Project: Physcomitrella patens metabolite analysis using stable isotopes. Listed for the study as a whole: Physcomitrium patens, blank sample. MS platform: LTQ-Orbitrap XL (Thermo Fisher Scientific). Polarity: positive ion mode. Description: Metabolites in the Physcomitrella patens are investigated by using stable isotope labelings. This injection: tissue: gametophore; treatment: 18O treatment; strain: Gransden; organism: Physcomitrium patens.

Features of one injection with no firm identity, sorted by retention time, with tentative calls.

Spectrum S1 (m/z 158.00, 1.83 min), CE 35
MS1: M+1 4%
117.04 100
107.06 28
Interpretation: Likely inorganic or metal-containing ion. A better scan would help confirm this.

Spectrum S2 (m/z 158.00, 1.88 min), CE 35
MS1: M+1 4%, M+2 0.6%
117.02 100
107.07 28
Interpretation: Likely inorganic or metal-containing ion. A better scan would help confirm this.

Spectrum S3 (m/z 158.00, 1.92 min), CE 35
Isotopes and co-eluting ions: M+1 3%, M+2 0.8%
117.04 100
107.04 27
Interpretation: Likely inorganic or metal-containing ion. A better scan would help confirm this.

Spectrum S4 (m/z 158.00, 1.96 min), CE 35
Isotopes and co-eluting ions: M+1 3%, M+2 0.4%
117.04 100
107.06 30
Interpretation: Likely inorganic or metal-containing ion. A better scan would help confirm this.

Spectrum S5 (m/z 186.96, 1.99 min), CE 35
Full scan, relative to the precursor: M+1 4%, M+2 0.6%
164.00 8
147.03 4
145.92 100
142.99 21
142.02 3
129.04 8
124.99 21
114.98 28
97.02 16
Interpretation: Likely inorganic or metal-containing ion. A better scan would help confirm this.

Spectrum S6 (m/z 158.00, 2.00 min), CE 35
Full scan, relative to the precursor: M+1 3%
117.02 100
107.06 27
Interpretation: Likely inorganic or metal-containing ion. A better scan would help confirm this.

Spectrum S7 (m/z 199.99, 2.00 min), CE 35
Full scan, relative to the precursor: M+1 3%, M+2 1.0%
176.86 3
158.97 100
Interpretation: Likely inorganic or metal-containing ion. A better scan would help confirm this.

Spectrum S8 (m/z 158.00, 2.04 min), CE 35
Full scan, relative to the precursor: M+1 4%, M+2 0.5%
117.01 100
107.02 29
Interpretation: Likely inorganic or metal-containing ion. A better scan would help confirm this.

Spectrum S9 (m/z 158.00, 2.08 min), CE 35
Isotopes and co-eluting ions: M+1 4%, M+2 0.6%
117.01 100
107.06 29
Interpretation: Likely inorganic or metal-containing ion. A better scan would help confirm this.

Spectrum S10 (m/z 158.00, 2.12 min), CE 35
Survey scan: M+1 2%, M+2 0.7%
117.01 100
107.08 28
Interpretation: Likely inorganic or metal-containing ion. A better scan would help confirm this.

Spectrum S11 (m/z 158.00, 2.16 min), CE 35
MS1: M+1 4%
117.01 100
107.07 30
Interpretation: Likely inorganic or metal-containing ion. A better scan would help confirm this.

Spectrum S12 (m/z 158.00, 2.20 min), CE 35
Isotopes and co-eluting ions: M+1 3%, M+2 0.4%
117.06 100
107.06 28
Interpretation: Likely inorganic or metal-containing ion. A better scan would help confirm this.

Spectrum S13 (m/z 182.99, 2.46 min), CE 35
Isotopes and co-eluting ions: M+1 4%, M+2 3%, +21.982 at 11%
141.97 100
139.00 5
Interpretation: Likely inorganic or metal-containing ion.

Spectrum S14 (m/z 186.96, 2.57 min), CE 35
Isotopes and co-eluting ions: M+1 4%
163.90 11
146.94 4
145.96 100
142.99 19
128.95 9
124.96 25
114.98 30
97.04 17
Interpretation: Likely inorganic or metal-containing ion.

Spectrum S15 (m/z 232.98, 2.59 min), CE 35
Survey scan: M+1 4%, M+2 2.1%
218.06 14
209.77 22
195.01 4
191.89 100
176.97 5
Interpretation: Likely inorganic or metal-containing ion.

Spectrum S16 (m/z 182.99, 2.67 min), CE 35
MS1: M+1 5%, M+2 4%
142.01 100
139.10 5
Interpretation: Likely inorganic or metal-containing ion. A better scan would help confirm this.

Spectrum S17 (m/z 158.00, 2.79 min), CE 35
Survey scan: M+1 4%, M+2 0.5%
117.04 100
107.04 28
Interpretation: Likely inorganic or metal-containing ion. A better scan would help confirm this.

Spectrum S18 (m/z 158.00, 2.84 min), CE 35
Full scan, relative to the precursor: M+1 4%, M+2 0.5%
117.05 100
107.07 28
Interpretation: Likely inorganic or metal-containing ion. A better scan would help confirm this.

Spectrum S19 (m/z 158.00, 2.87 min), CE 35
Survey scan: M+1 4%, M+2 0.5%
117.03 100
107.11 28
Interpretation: Likely inorganic or metal-containing ion. A better scan would help confirm this.

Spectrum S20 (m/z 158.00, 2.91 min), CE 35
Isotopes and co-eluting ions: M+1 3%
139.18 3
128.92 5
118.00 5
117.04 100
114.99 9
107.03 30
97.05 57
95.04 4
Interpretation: Likely inorganic or metal-containing ion. A better scan would help confirm this.

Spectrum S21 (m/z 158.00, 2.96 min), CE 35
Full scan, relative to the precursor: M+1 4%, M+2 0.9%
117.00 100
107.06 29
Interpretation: Likely inorganic or metal-containing ion. A better scan would help confirm this.

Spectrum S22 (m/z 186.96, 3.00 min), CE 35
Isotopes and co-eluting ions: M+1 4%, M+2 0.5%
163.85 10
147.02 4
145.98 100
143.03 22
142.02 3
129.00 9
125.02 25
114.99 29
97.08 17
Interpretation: Likely inorganic or metal-containing ion. A better scan would help confirm this.

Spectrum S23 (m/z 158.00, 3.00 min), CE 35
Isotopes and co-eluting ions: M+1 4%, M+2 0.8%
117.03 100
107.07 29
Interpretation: Likely inorganic or metal-containing ion. A better scan would help confirm this.

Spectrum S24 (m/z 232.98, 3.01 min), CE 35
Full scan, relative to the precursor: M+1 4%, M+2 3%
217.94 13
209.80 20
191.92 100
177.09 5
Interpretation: Likely inorganic or metal-containing ion.

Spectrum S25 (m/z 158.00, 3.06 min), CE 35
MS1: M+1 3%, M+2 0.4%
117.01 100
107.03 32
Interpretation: Likely inorganic or metal-containing ion. A better scan would help confirm this.

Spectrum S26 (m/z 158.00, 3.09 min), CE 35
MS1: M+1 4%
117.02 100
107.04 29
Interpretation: Likely inorganic or metal-containing ion. A better scan would help confirm this.

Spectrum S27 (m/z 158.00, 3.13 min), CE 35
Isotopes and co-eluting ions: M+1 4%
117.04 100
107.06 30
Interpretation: Likely inorganic or metal-containing ion. A better scan would help confirm this.

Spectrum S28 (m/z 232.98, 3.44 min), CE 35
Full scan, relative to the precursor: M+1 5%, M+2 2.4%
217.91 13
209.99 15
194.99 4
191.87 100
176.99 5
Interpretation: Likely inorganic or metal-containing ion. A better scan would help confirm this.

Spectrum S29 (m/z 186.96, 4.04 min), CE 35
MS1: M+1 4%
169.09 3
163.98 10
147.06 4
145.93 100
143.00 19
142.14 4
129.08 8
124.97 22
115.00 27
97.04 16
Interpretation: Likely inorganic or metal-containing ion. A better scan would help confirm this.

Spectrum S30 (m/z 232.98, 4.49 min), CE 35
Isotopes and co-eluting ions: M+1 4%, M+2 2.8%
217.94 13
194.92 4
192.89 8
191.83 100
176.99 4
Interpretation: Likely inorganic or metal-containing ion. A better scan would help confirm this.
